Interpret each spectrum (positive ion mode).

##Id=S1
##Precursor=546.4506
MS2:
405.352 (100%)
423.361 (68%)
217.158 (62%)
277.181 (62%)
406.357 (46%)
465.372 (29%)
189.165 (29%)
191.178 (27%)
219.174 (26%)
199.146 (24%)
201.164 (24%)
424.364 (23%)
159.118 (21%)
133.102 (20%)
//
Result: Composition C34H60NO4+; not identified further. RT 522 s.

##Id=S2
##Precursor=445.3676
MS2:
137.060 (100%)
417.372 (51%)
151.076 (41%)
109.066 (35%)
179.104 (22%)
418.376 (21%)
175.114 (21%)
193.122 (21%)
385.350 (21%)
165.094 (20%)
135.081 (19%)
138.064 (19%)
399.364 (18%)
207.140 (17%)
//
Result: Ion formula probably C29H49O3+. Confidence 0.55. RT 525 s.
Annotated peaks: 137.060 = C8H9O2+; 151.076 = C9H11O2+; 193.122 = C12H17O2+; 417.372 = C28H49O2+ loss of CO

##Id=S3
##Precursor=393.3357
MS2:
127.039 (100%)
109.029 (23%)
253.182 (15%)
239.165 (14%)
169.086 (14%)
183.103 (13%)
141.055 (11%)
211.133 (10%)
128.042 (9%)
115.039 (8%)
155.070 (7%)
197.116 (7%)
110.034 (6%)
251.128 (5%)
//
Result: Ion formula probably C25H45O3+. A better scan would help confirm this. Confidence 0.82. RT 528 s.
Annotated peaks: 109.029 = C6H5O2+; 115.039 = C5H7O3+; 127.039 = C6H7O3+; 141.055 = C7H9O3+; 155.070 = C8H11O3+; 169.086 = C9H13O3+; 211.133 = C12H19O3+

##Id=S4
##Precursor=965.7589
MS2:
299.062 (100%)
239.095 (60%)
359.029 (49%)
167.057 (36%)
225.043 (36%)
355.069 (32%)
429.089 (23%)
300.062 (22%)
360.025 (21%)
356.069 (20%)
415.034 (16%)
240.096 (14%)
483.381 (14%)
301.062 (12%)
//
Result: Likely siloxane background ion. Confidence 0.95. RT 531 s.

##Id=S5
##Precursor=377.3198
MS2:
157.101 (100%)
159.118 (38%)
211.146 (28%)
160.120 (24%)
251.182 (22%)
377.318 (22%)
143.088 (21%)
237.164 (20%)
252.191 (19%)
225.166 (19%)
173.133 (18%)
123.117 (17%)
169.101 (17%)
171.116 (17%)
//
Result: Ion formula probably C28H41+. A better scan would help confirm this. Confidence 0.84. RT 533 s.
Annotated peaks: 123.117 = C9H15+; 157.101 = C12H13+; 159.118 = C12H15+; 169.101 = C13H13+; 171.116 = C13H15+; 173.133 = C13H17+; 237.164 = C18H21+; 377.318 = precursor
Ranked candidates: 0.25 1alpha-hydroxyvitamin D2, C=C1C(=CC=C2CCCC3(C)C2CCC3C(C)C=CC(C)C(C)C)CC(O)CC1O as [M+H-2H2O]+; 0.14 Cc1c2c(cc3c1CCC1(C)C3CCC1C(C)C=CC(C)C(C)C)CCC=C2 as [M+H]+; 0.05 Cc1c2c(cc3c1CCC1(C)C3=CCC1C(C)C=CC(C)C(C)C)CCCC2 as [M+H]+; 0.56 not listed

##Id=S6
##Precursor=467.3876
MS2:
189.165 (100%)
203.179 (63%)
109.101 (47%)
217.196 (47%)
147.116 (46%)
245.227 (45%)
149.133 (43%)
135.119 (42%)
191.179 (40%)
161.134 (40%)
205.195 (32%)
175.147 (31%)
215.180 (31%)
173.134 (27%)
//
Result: Ion C32H51O2+, likely [M+H]+ of C32H50O2; structure open. Class: Prenol lipids. Confidence 0.84. RT 537 s.
Annotated peaks: 109.101 = C8H13+; 147.116 = C11H15+; 149.133 = C11H17+; 191.179 = C14H23+; 203.179 = C15H23+; 205.195 = C15H25+; 215.180 = C16H23+; 217.196 = C16H25+; 245.227 = C18H29+

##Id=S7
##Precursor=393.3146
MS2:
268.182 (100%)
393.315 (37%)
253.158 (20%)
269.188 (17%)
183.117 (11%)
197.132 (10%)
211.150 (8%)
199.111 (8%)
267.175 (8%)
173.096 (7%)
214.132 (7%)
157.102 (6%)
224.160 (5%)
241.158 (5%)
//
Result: Ion formula probably C28H41O+. A better scan would help confirm this. Confidence 0.84. RT 540 s.
Annotated peaks: 157.102 = C12H13+; 173.096 = C12H13O+; 183.117 = C14H15+; 197.132 = C15H17+; 199.111 = C14H15O+; 241.158 = C17H21O+; 253.158 = C18H21O+; 267.175 = C19H23O+; 268.182 = C19H24O+•; 393.315 = precursor
Ranked candidates for C28H40O [M+H]+: 0.34 Ergosta-4,6,8(14),22-tetraen-3-one, CC(C)C(C)C=CC(C)C1CCC2=C3C=CC4=CC(=O)CCC4(C)C3CCC21C; 0.05 C=C1C(=CC=C2CCCC3(C)C2CCC3C(C)C=CC=CC=O)CC(C)CC1C; 0.61 not listed

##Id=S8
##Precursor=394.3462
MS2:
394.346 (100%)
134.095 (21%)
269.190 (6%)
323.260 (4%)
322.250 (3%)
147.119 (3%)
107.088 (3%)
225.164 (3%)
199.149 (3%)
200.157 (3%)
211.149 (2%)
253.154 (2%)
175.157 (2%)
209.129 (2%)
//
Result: Ion formula probably C28H44N+. RT 542 s.

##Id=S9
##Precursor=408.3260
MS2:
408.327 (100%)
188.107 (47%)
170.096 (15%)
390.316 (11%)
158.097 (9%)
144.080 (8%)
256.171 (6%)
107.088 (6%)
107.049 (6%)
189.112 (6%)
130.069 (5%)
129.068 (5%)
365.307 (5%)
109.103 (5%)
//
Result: Ion formula probably C28H42NO+. Confidence 0.70. RT 544 s.
Annotated peaks: 107.049 = C7H7O+; 144.080 = C10H10N+; 158.097 = C11H12N+; 170.096 = C12H12N+; 188.107 = C12H14NO+; 256.171 = C17H22NO+; 365.307 = C26H39N+•; 390.316 = C28H40N+ loss of H2O; 408.327 = precursor

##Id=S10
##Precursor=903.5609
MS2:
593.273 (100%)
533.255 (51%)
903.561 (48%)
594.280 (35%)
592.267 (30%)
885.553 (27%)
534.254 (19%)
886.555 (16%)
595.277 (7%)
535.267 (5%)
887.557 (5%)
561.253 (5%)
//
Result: Ion formula probably C55H75N4O7+. Confidence 0.63. RT 550 s.
Annotated peaks: 592.267 = C37H38NO6+; 593.273 = C35H37N4O5+; 594.280 = C35H38N4O5+•; 885.553 = C55H73N4O6+ loss of H2O; 903.561 = precursor

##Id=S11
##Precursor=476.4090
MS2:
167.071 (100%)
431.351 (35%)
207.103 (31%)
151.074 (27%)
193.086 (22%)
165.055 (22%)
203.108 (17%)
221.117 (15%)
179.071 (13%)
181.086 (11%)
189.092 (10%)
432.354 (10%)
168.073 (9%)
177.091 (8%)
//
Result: Ion formula probably C30H54NO3+. A better scan would help confirm this. Confidence 0.81. RT 553 s.
Annotated peaks: 151.074 = C9H11O2+; 165.055 = C9H9O3+; 167.071 = C9H11O3+; 177.091 = C11H13O2+; 181.086 = C10H13O3+; 189.092 = C12H13O2+; 193.086 = C11H13O3+; 221.117 = C13H17O3+; 431.351 = C28H47O3+ loss of C2H7N

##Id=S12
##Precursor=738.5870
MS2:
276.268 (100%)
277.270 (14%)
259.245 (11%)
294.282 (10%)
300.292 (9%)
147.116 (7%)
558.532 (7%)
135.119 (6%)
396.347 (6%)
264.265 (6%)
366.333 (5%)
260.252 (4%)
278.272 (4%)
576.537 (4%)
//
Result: Likely the lipid HexCer 37:3;O2 (C43H79NO8, [M+H]+). A better scan would help confirm this. Confidence 0.80. RT 557 s.
Annotated peaks: 147.116 = C11H15+; 276.268 = C19H34N+; 396.347 = C24H46NO3+; 576.537 = C37H70NO3+

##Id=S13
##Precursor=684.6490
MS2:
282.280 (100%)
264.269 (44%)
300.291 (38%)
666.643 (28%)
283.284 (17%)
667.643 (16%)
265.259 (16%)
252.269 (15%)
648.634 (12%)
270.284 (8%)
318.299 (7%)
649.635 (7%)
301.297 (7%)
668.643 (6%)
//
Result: Tentatively the lipid Cer 42:0;O4 (C42H85NO5, [M+H]+). Confidence 0.53. RT 558 s.
Annotated peaks: 252.269 = C17H34N+; 264.269 = C18H34N+; 282.280 = C18H36NO+; 300.291 = C18H38NO2+; 318.299 = C18H40NO3+

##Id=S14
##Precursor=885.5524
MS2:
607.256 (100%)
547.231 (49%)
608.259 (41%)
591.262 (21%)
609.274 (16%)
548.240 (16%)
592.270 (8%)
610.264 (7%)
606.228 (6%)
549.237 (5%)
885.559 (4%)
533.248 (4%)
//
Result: Ion C55H73N4O6+, likely [M+H]+ of C55H72N4O6; structure open. Class: Tetrapyrroles and derivatives. Confidence 0.84. RT 563 s.
Annotated peaks: 547.231 = C33H31N4O4+; 548.240 = C33H32N4O4+•; 591.262 = C35H35N4O5+; 592.270 = C37H38NO6+; 607.256 = C35H35N4O6+; 885.559 = precursor
Ranked candidates for C55H72N4O6 [M+H]+: 0.30 C=CC1=C(C)C2=NC1=CC1=NC(=C(CC)C1=CO)C=c1[nH]c3c(c1C)C(=O)C(C(=O)OC)C=3C1=NC(=C2)C(C)C1CCC(=O)OCC=C(C)CCCC(C)CCCC(C)CCCC(C)C; 0.07 C=CC1=C(C)C2=NC1=CC1=NC(=CC3=NC4=C(C5=NC(=C2)C(C)C5CCC(=O)OCC=C(C)CCCC(C)CCCC(C)CCCC(C)C)C(O)(C(=O)OC)C(=O)C4=C3C)C(CC)=C1C; 0.04 C=CC1=C2C=C3N=C(C=c4[nH]c5c(c4C)C(=O)C(C(=O)OC)C=5C4=NC(=CC(=N2)C1=CO)C(C)C4CCC(=O)OCC=C(C)CCCC(C)CCCC(C)CCCC(C)C)C(CC)=C3C; 0.59 not listed

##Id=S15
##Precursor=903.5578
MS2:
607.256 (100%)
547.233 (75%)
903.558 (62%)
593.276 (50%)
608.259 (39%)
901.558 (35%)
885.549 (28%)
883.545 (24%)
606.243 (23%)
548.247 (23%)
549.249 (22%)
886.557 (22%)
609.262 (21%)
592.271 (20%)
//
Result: Ion C55H75N4O7+, likely [M+H]+ of C55H74N4O7; structure open. Confidence 0.76. RT 573 s.
Annotated peaks: 547.233 = C33H31N4O4+; 549.249 = C33H33N4O4+; 592.271 = C37H38NO6+; 593.276 = C35H37N4O5+; 607.256 = C35H35N4O6+; 885.549 = C55H73N4O6+ loss of H2O; 886.557 = C55H74N4O6+•; 903.558 = precursor

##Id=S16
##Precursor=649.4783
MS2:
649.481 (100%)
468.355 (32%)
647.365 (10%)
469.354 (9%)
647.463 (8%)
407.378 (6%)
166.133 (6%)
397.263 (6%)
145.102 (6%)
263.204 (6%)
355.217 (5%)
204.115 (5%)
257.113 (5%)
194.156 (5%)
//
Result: By mass alone: 166.133 C9H16N3+, 145.102 C11H13+. RT 575 s.

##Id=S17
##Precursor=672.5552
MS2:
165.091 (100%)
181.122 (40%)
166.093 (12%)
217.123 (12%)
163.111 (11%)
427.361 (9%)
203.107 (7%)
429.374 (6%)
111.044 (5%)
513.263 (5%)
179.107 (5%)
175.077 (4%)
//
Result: Ion formula probably C42H74NO5+. A better scan would help confirm this. Confidence 0.79. RT 575 s.
Annotated peaks: 111.044 = C6H7O2+; 163.111 = C11H15O+; 165.091 = C10H13O2+; 179.107 = C11H15O2+; 181.122 = C11H17O2+; 203.107 = C13H15O2+; 217.123 = C14H17O2+; 429.374 = C29H49O2+

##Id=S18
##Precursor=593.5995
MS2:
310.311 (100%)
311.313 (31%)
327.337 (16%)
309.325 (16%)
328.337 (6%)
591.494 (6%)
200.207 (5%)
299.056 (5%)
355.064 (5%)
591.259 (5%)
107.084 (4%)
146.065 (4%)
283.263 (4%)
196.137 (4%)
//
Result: Ion formula probably C38H77N2O2+. A better scan would help confirm this. Confidence 0.69. RT 576 s.
Annotated peaks: 283.263 = C18H35O2+; 309.325 = C20H41N2+; 310.311 = C20H40NO+; 327.337 = C20H43N2O+
Ranked candidates for C38H76N2O2 [M+H]+: 0.30 CCCCCCCCCCCCCCCCCC(=O)NCCNC(=O)CCCCCCCCCCCCCCCCC; 0.06 CC(C)CCCCCCCCCCCCCCC(=O)NCCNC(=O)CCCCCCCCCCCCCCC(C)C; 0.64 not listed

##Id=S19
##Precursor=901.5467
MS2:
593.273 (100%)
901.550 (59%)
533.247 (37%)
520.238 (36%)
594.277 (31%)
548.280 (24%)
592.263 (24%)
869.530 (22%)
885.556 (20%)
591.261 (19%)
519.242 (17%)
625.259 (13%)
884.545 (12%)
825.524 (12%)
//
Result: Ion formula probably C55H73N4O7+. A better scan would help confirm this. Confidence 0.82. RT 584 s.
Annotated peaks: 519.242 = C34H33NO4+•; 520.238 = C38H32O2+•; 548.280 = C36H38NO4+; 591.261 = C35H35N4O5+; 593.273 = C35H37N4O5+; 884.545 = C55H72N4O6+•; 901.550 = precursor

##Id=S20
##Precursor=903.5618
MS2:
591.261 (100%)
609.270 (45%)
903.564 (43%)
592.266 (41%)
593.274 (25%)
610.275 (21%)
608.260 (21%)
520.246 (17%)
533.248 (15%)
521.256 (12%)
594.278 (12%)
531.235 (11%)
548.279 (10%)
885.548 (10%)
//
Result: Ion C55H75N4O7+, likely [M+H]+ of C55H74N4O7; structure open. Confidence 0.87. RT 597 s.
Annotated peaks: 531.235 = C32H35O7+; 548.279 = C36H38NO4+; 591.261 = C35H35N4O5+; 593.274 = C35H37N4O5+; 608.260 = C35H36N4O6+•; 609.270 = C35H37N4O6+; 885.548 = C55H73N4O6+ loss of H2O; 903.564 = precursor

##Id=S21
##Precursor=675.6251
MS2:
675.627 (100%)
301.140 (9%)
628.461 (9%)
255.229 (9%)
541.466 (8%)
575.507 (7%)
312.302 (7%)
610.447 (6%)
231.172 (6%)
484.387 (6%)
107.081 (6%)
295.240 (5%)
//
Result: Ion formula probably C42H84NaO4+. Another ion of the same compound would help confirm this. RT 603 s.

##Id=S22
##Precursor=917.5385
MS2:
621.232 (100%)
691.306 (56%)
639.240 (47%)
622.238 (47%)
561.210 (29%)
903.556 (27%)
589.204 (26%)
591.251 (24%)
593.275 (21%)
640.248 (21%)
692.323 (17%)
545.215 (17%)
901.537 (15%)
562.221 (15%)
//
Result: Ion formula probably C55H73N4O8+. A better scan would help confirm this. RT 611 s.

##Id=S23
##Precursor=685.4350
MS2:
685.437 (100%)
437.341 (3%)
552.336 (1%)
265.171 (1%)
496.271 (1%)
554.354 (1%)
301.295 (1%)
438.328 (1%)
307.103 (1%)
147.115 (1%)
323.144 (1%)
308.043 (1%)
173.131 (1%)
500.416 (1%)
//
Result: Ion formula probably C42H63NaO4P+. Another ion of the same compound would help confirm this. RT 619 s.

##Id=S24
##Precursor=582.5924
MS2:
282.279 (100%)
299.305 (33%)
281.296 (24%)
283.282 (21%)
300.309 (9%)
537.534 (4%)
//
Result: [M+NH4]+ of C36H72N2O2; probably N-[2-(hexadecanoylamino)ethyl]octadecanamide, CCCCCCCCCCCCCCCCCC(=O)NCCNC(=O)CCCCCCCCCCCCCCC or a near isomer. Confidence 0.71. RT 625 s.
Annotated peaks: 281.296 = C18H37N2+; 282.279 = C18H36NO+; 299.305 = C18H39N2O+; 537.534 = C34H69N2O2+ loss of C2H7N
Ranked candidates for C36H72N2O2 [M+NH4]+: 0.71 N-[2-(hexadecanoylamino)ethyl]octadecanamide, CCCCCCCCCCCCCCCCCC(=O)NCCNC(=O)CCCCCCCCCCCCCCC; 0.29 not listed

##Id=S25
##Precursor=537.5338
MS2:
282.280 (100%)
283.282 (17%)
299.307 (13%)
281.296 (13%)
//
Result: [M+H]+ of C34H68N2O2; a weak lead is N-[2-(hexadecanoylamino)ethyl]hexadecanamide, CCCCCCCCCCCCCCCC(=O)NCCNC(=O)CCCCCCCCCCCCCCC or something close to it. Confidence 0.68. RT 626 s.
Annotated peaks: 281.296 = C18H37N2+; 282.280 = C18H36NO+
Ranked candidates for C34H68N2O2 [M+H]+: 0.68 N-[2-(hexadecanoylamino)ethyl]hexadecanamide, CCCCCCCCCCCCCCCC(=O)NCCNC(=O)CCCCCCCCCCCCCCC; 0.32 not listed

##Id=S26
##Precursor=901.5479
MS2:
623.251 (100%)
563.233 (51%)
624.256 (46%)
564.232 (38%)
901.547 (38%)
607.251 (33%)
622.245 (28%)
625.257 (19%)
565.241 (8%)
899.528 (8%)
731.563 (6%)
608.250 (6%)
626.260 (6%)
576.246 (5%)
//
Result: Ion formula probably C55H73N4O7+. A better scan would help confirm this. RT 628 s.

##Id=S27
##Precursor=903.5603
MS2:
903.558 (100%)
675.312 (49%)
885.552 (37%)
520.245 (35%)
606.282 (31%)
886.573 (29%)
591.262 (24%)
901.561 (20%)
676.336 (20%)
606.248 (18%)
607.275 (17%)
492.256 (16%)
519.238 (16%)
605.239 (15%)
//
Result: Ion C55H75N4O7+, likely [M+H]+ of C55H74N4O7; structure open. Class: Tetrapyrroles and derivatives. Confidence 0.78. RT 633 s.
Annotated peaks: 591.262 = C35H35N4O5+; 605.239 = C35H33N4O6+; 606.248 = C37H36NO7+; 606.282 = C38H40NO6+; 676.336 = C41H46N3O6+; 885.552 = C55H73N4O6+ loss of H2O; 903.558 = precursor

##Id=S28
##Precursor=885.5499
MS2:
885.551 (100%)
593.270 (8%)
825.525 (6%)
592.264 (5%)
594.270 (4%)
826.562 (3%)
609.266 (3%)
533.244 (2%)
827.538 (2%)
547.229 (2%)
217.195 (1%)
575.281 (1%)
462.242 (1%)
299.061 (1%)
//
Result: Ion formula probably C55H73N4O6+. A better scan would help confirm this. RT 649 s.

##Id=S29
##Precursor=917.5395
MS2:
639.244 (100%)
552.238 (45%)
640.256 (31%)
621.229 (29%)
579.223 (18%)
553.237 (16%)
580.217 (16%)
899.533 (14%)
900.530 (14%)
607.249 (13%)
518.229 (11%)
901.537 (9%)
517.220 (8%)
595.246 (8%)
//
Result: Ion formula probably C55H73N4O8+. Confidence 0.59. RT 659 s.
Annotated peaks: 518.229 = C29H32N3O6+; 552.238 = C34H34NO6+; 553.237 = C38H33O4+; 579.223 = C33H31N4O6+; 580.217 = C34H32N2O7+•; 595.246 = C35H35N2O7+; 639.244 = C35H35N4O8+; 899.533 = C55H71N4O7+ loss of H2O

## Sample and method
Source: Atta texana
MS platform: maXis
Setting: fungus garden layer B
Method: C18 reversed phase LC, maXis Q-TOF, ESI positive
Material: fungus garden
Extract: dichloromethane-methanol (2:1)
Title: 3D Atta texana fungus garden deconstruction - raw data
